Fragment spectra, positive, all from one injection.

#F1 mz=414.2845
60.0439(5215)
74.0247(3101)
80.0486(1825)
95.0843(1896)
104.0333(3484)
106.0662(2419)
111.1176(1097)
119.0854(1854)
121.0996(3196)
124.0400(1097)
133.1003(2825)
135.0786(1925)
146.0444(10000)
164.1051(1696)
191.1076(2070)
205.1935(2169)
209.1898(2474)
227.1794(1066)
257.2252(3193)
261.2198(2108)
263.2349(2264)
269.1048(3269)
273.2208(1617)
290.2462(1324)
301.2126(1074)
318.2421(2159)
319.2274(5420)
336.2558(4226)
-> Ion formula C22H40NO6+; adduct and structure open. Retention time: 8.4 min.
Ranked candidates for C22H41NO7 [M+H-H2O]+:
  4-acetyloxy-2-amino-3,5,14-trihydroxyicos-6-enoic acid, CCCCCCC(O)CCCCCCC=CC(O)C(OC(C)=O)C(O)C(N)C(=O)O 0.22
  Sphingofungin D, CCCCCCC(O)CCCCCCC=CC(O)C(O)C(O)C(NC(C)=O)C(=O)O 0.06
  Sphingofungin C, CCCCCCC(O)CCCCCCC=CC(OC(C)=O)C(O)C(O)C(N)C(=O)O 0.05
  other 0.67
Fragment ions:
  m/z 319.2274 C20H31O3+
  m/z 318.2421 C20H32NO2+
  m/z 290.2462 C19H32NO+
  m/z 273.2208 C19H29O+
  m/z 263.2349 C18H31O+
  m/z 261.2198 C18H29O+
  m/z 257.2252 C19H29+
  m/z 227.1794 C17H23+
  m/z 209.1898 C14H25O+
  m/z 205.1935 C15H25+
  m/z 146.0444 C5H8NO4+
  m/z 133.1003 C10H13+
  m/z 119.0854 C9H11+
  m/z 104.0333 C3H6NO3+
  m/z 95.0843 C7H11+
  m/z 80.0486 C5H6N+
  m/z 60.0439 C2H6NO+

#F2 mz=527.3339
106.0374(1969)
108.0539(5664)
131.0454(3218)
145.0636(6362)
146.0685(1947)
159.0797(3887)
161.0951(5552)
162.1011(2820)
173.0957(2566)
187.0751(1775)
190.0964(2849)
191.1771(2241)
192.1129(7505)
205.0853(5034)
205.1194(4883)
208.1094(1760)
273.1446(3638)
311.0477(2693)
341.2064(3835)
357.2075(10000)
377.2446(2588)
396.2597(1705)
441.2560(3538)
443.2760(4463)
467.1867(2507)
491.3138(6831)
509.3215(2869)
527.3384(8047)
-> Losses from the precursor: H2O to 509.3215, 2 H2O to 491.3138. Retention time: 8.6 min.

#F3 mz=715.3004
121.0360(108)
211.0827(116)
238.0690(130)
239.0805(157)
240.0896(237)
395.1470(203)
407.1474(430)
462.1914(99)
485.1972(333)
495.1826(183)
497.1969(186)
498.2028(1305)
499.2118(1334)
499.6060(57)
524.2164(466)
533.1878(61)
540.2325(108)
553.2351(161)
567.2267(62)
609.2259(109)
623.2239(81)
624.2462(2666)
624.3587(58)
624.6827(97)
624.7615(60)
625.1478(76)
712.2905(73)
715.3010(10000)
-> Tentative composition C42H40N6NaO4+. Likely class: Indoles and derivatives. Retention time: 8.7 min.
Ranked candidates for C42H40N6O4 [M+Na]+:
  CN1C(=O)C(Cc2c[nH]c3ccc(C45CC6C(=O)N(C)C(Cc7ccccc7)C(=O)N6C4Nc4ccccc45)cc23)NC(=O)C1Cc1ccccc1 0.12
  CN1C(=O)C(Cc2c[nH]c3cc(C45CC6C(=O)N(C)C(Cc7ccccc7)C(=O)N6C4Nc4ccccc45)ccc23)NC(=O)C1Cc1ccccc1 0.08
  CN1C(=O)C(Cc2cn(C34CC5C(=O)N(C)C(Cc6ccccc6)C(=O)N5C3Nc3ccccc34)c3ccccc23)NC(=O)C1Cc1ccccc1 0.04
  CN1C(=O)C(Cc2c[nH]c3c(C45CC6C(=O)N(C)C(Cc7ccccc7)C(=O)N6C4Nc4ccccc45)cccc23)NC(=O)C1Cc1ccccc1 (in silico) 0.04
  other 0.72
Fragment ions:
  m/z 715.3010 C42H40N6NaO4+ precursor
  m/z 239.0805 C14H11N2O2+
  m/z 238.0690 C10H9N5NaO+

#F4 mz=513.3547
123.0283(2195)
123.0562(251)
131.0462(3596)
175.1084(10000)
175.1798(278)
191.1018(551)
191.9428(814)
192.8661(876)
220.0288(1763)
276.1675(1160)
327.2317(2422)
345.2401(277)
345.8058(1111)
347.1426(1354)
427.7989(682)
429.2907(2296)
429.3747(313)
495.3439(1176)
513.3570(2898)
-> Ranked ion formulas (unconfirmed): C30H50NaO5+ (58% of fragment height). Losses from the precursor: H2O to 495.3439. Retention time: 9.0 min.

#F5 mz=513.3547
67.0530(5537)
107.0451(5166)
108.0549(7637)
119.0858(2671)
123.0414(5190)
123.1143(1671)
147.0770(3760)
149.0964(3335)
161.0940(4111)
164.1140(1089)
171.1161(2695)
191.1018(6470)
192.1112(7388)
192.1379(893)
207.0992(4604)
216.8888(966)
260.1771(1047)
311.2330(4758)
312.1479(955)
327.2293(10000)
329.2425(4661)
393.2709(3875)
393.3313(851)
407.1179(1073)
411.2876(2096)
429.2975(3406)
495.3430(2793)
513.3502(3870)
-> Tentatively Cycloastragenol, CC(C)(O)C1CCC(C)(C2C(O)CC3(C)C4CC(O)C5C(C)(C)C(O)CCC56CC46CCC23C)O1 (C30H50O5, [M+Na]+). Retention time: 9.6 min.
Ranked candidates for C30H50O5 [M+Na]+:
  Cycloastragenol, CC(C)(O)C1CCC(C)(C2C(O)CC3(C)C4CC(O)C5C(C)(C)C(O)CCC56CC46CCC23C)O1 0.56
  other 0.44
Fragment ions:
  m/z 513.3502 C30H50NaO5+ precursor
  m/z 495.3430 C30H48NaO4+
  m/z 393.3313 C23H46NaO3+
  m/z 329.2425 C20H34NaO2+
  m/z 311.2330 C20H32NaO+
  m/z 260.1771 C17H24O2+•
  m/z 207.0992 C10H16NaO3+
  m/z 171.1161 C13H15+
  m/z 161.0940 C9H14NaO+
  m/z 149.0964 C10H13O+
  m/z 147.0770 C8H12NaO+
  m/z 123.0414 C5H8NaO2+
  m/z 119.0858 C9H11+

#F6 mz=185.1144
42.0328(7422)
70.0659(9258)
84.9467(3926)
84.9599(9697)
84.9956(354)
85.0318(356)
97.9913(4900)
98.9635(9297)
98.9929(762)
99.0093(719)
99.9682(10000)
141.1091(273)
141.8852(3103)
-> Reads as inorganic or metal-containing ion. This scan alone may not settle the call. Retention time: 9.9 min.

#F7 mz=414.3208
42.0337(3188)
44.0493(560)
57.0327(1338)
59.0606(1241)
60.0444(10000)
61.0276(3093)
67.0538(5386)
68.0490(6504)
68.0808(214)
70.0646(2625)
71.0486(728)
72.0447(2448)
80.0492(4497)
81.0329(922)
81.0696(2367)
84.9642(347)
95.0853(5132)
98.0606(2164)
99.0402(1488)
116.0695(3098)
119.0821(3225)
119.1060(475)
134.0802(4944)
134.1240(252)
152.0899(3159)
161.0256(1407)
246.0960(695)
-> Tentative composition C23H44NO5+. Retention time: 9.9 min.
Ranked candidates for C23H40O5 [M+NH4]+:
  Pimilprost, CCCCC(C)CC(O)C=CC1C(O)CC2CC(CCOCC(=O)OC)CC21 0.07
  other 0.93
Fragment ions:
  m/z 134.0802 C5H12NO3+
  m/z 119.1060 C6H15O2+
  m/z 116.0695 C5H10NO2+
  m/z 98.0606 C5H8NO+
  m/z 95.0853 C7H11+
  m/z 81.0696 C6H9+
  m/z 81.0329 C5H5O+
  m/z 80.0492 C5H6N+
  m/z 72.0447 C3H6NO+
  m/z 71.0486 C4H7O+
  m/z 70.0646 C4H8N+
  m/z 68.0490 C4H6N+
  m/z 67.0538 C5H7+
  m/z 61.0276 C2H5O2+
  m/z 60.0444 C2H6NO+
  m/z 57.0327 C3H5O+
  m/z 44.0493 C2H6N+
  m/z 42.0337 C2H4N+

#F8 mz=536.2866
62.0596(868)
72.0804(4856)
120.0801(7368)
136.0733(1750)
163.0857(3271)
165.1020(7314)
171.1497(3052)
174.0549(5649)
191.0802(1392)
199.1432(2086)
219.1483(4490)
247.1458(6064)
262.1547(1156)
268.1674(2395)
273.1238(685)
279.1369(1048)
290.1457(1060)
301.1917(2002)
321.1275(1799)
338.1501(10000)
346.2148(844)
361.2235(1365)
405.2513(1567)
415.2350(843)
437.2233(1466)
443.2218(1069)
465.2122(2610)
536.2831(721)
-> Tentative composition C29H38N5O5+. This scan alone may not settle the call. Retention time: 10.0 min.
Fragment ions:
  m/z 536.2831 C29H38N5O5+ precursor
  m/z 465.2122 C25H29N4O5+
  m/z 346.2148 C24H28NO+
  m/z 290.1457 C10H20N5O5+
  m/z 279.1369 C19H19O2+
  m/z 273.1238 C15H17N2O3+
  m/z 262.1547 C14H20N3O2+
  m/z 219.1483 C13H19N2O+
  m/z 199.1432 C10H19N2O2+
  m/z 191.0802 C10H11N2O2+
  m/z 174.0549 C10H8NO2+
  m/z 171.1497 C9H19N2O+
  m/z 165.1020 C9H13N2O+
  m/z 163.0857 C9H11N2O+
  m/z 120.0801 C8H10N+
  m/z 72.0804 C4H10N+
  m/z 62.0596 C2H8NO+

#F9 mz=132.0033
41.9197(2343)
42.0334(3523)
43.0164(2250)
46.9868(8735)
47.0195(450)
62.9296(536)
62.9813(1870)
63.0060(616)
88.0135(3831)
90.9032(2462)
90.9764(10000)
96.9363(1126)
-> Reads as inorganic or metal-containing ion. Retention time: 10.7 min.

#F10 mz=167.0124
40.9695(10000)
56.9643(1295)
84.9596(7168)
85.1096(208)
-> Reads as inorganic or metal-containing ion. Retention time: 11.0 min.

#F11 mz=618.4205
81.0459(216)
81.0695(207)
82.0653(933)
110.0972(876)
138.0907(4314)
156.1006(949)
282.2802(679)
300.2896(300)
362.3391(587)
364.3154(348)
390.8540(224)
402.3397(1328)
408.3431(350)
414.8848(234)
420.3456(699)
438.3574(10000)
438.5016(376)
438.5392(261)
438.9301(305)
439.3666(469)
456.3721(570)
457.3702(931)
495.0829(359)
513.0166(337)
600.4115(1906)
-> Likely the lipid HexCer 26:2;O4 (C32H59NO10, [M+H]+). Retention time: 11.4 min.
Fragment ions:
  m/z 600.4115 C32H58NO9+
  m/z 438.3574 C26H48NO4+
  m/z 420.3456 C26H46NO3+
  m/z 362.3391 C24H44NO+
  m/z 156.1006 C8H14NO2+
  m/z 138.0907 C8H12NO+
  m/z 82.0653 C5H8N+

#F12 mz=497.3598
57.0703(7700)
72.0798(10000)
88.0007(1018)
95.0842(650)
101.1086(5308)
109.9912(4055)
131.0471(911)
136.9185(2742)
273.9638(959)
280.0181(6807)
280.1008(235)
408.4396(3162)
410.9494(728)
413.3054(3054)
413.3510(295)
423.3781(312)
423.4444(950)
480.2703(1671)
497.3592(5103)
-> By mass alone: 72.0798 C4H10N+, 57.0703 C4H9+. Retention time: 11.4 min.

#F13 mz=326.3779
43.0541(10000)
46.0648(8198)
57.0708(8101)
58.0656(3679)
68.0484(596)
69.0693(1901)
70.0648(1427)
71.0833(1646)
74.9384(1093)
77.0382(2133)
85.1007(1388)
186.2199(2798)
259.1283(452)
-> Likely Didecyl-dimethylammonium, CCCCCCCCCC[N+](C)(C)CCCCCCCCCC or a close isomer (C22H48N, [M]+). Likely class: Organonitrogen compounds. Retention time: 11.4 min.
Ranked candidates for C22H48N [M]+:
  Didecyl-dimethylammonium, CCCCCCCCCC[N+](C)(C)CCCCCCCCCC 0.70
  other 0.30
Fragment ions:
  m/z 85.1007 C6H13+
  m/z 69.0693 C5H9+
  m/z 58.0656 C3H8N+
  m/z 46.0648 C2H8N+
  m/z 43.0541 C3H7+

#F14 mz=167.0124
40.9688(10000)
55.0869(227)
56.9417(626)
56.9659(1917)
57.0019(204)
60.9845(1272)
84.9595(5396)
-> Reads as inorganic or metal-containing ion. Retention time: 11.6 min.

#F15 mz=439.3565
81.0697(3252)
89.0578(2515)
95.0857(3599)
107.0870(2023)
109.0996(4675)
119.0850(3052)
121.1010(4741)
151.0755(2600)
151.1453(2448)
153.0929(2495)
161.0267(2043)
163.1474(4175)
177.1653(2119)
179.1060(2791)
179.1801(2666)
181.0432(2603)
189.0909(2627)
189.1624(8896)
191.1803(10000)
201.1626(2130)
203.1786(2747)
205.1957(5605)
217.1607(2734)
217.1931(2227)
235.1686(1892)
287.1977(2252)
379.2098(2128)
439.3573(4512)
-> Ion formula C30H47O2+; adduct and structure open. Retention time: 12.5 min.

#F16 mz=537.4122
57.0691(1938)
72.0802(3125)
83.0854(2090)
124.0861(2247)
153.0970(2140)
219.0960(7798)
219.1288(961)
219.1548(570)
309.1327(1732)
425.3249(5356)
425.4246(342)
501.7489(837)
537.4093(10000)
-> By mass alone: 124.0861 C6H10N3+, 83.0854 C6H11+, 72.0802 C4H10N+, 57.0691 C4H9+. Retention time: 12.6 min.

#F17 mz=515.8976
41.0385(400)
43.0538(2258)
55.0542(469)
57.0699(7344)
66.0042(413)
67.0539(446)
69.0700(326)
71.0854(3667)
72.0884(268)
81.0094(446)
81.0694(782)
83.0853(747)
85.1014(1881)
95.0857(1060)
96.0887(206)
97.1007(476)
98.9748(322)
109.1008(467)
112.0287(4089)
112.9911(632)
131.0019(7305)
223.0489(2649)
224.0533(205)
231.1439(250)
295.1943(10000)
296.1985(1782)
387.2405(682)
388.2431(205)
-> By mass alone: 95.0857 C7H11+, 85.1014 C6H13+, 83.0853 C6H11+, 81.0694 C6H9+, 71.0854 C5H11+, 57.0699 C4H9+, 43.0538 C3H7+. Retention time: 12.7 min.

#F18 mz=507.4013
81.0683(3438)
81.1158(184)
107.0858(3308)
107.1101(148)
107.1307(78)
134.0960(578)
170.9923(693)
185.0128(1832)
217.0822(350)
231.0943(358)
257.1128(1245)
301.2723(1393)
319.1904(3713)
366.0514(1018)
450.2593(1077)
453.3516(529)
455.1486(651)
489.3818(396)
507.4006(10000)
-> By mass alone: 134.0960 C9H12N+, 107.0858 C8H11+. Retention time: 12.9 min.

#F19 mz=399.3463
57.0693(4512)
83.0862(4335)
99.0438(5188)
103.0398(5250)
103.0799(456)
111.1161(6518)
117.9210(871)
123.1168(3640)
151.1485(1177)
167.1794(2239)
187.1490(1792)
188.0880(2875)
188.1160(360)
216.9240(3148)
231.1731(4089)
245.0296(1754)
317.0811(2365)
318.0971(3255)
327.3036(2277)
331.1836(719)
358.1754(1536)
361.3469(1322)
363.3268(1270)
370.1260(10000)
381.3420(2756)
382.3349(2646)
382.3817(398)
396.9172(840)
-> Tentative composition C24H47O4+. Retention time: 13.1 min.

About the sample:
Organism: Aspergillus section Flavi
Mass spectrometer: Agilent Quadrupole Time-of-Flight LC/MS
Study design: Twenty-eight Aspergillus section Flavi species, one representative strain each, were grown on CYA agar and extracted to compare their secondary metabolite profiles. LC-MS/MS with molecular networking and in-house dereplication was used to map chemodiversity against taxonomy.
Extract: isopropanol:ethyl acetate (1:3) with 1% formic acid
Time: 7 days
Material: agar culture plugs
Medium: Czapek yeast agar (CYA)
Project: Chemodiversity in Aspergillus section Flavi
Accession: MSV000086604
